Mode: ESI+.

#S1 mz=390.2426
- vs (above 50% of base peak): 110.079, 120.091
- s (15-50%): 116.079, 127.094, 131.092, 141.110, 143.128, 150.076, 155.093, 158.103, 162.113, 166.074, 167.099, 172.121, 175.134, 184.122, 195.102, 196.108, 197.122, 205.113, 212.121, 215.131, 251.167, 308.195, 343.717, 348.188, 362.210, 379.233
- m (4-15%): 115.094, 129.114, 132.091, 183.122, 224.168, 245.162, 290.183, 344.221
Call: Precursor loses C2H4 to 362.210. Small ions: 143.128 C6H15N4+. tR 246 s.

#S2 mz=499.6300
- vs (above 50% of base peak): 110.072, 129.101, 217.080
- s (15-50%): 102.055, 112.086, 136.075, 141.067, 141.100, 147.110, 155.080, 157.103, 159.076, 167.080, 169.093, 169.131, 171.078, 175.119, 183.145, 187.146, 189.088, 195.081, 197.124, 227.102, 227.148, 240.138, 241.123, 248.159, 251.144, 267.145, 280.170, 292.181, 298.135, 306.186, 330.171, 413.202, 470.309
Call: Small ions: 102.055 C4H8NO2+. tR 201 s.

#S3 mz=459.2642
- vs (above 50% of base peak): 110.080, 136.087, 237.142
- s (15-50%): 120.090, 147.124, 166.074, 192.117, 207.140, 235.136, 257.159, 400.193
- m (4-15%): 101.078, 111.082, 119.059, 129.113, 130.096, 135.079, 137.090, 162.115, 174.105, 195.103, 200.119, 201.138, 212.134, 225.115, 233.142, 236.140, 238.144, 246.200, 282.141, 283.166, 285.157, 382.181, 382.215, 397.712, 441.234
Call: Precursor loses C3H9N to 400.193. Small ions: 147.124 C5H15N4O+, 130.096 C5H12N3O+. tR 245 s.

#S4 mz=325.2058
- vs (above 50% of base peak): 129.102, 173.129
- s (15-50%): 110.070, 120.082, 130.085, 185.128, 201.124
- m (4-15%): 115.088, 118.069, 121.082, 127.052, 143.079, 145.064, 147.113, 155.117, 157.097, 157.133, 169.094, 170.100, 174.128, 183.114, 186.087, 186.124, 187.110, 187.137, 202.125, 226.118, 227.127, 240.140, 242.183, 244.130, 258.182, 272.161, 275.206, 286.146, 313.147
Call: Small ions: 174.128 C12H16N+. tR 201 s.

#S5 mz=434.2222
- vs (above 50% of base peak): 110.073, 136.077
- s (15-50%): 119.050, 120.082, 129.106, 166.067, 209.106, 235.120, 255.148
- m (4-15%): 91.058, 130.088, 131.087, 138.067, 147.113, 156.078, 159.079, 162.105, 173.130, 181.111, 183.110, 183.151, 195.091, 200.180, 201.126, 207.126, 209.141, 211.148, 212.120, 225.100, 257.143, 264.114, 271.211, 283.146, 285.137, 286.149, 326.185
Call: Small ions: 131.087 C10H11+. tR 244 s.

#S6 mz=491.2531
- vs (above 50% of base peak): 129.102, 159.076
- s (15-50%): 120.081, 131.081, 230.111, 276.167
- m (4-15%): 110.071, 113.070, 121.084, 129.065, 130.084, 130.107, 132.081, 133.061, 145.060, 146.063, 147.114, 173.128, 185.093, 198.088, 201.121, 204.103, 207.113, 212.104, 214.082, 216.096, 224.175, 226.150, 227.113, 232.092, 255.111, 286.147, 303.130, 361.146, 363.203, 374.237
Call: Small ions: 145.060 C5H9N2O3+, 132.081 C9H10N+. tR 190 s.

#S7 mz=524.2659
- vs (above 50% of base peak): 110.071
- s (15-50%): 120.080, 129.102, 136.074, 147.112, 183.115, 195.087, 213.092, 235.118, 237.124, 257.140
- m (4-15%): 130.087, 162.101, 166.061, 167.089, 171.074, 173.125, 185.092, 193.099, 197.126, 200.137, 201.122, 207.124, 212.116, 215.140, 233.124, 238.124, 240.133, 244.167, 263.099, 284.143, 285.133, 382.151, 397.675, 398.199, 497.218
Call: Small ions: 147.112 C6H15N2O2+, 130.087 C6H12NO2+. tR 233 s.

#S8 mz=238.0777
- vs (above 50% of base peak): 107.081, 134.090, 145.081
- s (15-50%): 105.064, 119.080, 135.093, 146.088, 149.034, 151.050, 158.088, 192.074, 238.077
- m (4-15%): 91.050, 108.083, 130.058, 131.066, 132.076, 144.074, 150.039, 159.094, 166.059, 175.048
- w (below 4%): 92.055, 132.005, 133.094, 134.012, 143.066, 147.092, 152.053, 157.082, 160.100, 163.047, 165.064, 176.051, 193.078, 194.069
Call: Small ions: 107.081 C3H11N2O2+, 105.064 C3H9N2O2+. tR 248 s.

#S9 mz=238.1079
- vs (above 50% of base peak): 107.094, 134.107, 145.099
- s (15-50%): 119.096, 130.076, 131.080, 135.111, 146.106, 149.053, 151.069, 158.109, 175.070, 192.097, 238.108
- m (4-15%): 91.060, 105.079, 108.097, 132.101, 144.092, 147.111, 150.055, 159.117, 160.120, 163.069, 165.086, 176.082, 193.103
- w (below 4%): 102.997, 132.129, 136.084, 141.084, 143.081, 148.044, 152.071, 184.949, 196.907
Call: Small ions: 159.117 C12H15+. tR 246 s.

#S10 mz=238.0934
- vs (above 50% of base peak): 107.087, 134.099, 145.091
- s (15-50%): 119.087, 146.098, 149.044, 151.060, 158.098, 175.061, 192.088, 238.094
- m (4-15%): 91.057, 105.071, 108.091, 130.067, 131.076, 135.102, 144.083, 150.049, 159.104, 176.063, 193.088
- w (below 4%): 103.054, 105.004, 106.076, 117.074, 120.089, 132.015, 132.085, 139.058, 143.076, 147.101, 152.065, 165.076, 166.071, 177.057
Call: Precursor loses CH2O2 to 192.088. tR 248 s.

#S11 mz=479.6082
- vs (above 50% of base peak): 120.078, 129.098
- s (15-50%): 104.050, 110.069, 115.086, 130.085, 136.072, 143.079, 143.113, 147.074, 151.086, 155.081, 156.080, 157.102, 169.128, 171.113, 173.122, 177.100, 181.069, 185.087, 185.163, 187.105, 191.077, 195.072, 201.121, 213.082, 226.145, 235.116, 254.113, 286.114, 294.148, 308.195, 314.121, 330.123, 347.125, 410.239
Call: Small ions: 115.086 C5H11N2O+, 104.050 C7H6N+. tR 241 s.

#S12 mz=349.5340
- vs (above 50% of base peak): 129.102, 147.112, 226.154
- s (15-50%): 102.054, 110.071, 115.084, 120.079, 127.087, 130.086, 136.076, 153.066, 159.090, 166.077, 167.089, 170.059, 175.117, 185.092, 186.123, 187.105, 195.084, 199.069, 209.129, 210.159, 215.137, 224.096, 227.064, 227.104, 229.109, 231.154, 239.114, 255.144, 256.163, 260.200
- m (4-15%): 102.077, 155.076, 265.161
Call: Small ions: 147.112 C6H15N2O2+, 127.087 C6H11N2O+, 102.054 C4H8NO2+. tR 203 s.

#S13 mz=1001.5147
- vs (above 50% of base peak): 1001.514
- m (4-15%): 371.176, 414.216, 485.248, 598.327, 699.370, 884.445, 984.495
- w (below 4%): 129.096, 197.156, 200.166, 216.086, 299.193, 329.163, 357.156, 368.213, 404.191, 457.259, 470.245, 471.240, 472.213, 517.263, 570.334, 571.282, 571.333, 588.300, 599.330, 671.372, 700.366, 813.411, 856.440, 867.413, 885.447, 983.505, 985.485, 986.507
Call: Precursor loses NH3 to 984.495, H2O to 983.505. tR 213 s.

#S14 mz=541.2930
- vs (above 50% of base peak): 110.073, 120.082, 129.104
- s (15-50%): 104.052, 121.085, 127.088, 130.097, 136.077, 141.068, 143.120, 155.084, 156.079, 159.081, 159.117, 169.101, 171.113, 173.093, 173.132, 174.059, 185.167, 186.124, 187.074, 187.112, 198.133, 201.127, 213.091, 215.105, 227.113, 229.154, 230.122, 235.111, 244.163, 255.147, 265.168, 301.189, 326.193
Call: Small ions: 173.132 C13H17+, 169.101 C13H13+, 159.117 C12H15+, 136.077 C8H10NO+. Commonly read as 136.077 (tyrosine immonium), though other structures fit. tR 245 s.

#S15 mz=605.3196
- vs (above 50% of base peak): 110.069 [C3H9N3Na+], 129.099, 156.073, 157.128
- s (15-50%): 120.077, 136.074 [C6H11NNaO+], 143.080, 147.111, 155.080, 155.109, 159.109, 169.132 [C7H18N2NaO+], 183.144, 185.088, 185.123, 187.067, 187.105 [C6H16N2NaO3+], 213.083, 226.114, 227.105, 228.166, 230.112, 235.104, 256.157, 279.088, 286.132, 287.122, 300.147, 335.160, 371.179, 407.146 [C19H23N2O8+ (loss of C8H23N4Na)], 442.238 [C20H37NNaO8+ (loss of C7H9N5)], 605.314
- m (4-15%): 229.096, 231.099, 570.272
Call: Ion formula probably C27H46N6NaO8+. This ion alone may not settle the call. (p = 0.62). tR 198 s.

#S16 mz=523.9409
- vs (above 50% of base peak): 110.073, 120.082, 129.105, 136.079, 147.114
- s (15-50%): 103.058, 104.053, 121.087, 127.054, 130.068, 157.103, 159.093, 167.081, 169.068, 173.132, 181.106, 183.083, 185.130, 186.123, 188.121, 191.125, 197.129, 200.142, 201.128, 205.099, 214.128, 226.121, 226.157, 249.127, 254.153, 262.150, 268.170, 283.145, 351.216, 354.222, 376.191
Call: Small ions: 173.132 C13H17+, 127.054 C10H7+. tR 248 s.

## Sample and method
Organism or sample type: Homo sapiens
Instrument: maXis
Study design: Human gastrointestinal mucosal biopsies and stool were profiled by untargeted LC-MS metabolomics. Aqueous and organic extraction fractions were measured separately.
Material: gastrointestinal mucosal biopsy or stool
Method: aqueous extract, maXis
Project: Human dataset
Keywords: Human, Gastrointestinal tract
